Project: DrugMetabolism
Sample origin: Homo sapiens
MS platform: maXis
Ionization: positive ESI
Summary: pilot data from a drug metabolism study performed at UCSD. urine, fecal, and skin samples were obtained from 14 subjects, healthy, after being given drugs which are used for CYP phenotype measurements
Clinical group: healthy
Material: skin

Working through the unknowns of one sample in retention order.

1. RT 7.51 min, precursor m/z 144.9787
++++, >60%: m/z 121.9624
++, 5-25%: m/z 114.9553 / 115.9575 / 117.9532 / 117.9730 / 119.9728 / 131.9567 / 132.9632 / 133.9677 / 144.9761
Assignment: Likely inorganic or metal-containing ion. Confidence 0.80.

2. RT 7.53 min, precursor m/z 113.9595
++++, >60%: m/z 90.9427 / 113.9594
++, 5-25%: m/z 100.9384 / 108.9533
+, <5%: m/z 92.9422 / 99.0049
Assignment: Likely inorganic or metal-containing ion. A better scan would help confirm this. Confidence 0.75.

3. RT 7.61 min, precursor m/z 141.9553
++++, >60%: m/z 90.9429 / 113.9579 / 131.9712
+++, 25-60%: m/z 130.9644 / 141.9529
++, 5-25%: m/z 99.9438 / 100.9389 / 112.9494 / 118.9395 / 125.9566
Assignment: Likely inorganic or metal-containing ion. Confidence 0.80.
